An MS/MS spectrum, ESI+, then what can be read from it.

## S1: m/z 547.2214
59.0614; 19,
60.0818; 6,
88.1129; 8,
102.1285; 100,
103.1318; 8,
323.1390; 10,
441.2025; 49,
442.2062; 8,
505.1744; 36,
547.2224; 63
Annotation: Losses from the precursor: C3H6 to 505.1744. Fragments with one fitting formula: 102.1285 C6H16N+, 88.1129 C5H14N+, 60.0818 C3H10N+, 59.0614 C2H7N2+. It comes off at 145 s.

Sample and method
Sample origin: Homo sapiens
Mass spectrometer: Q-Exactive
Preparation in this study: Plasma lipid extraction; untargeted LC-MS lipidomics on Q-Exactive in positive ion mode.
Material: plasma
Method: positive mode LC-MS, Q-Exactive
Clinical group: normal control
Title: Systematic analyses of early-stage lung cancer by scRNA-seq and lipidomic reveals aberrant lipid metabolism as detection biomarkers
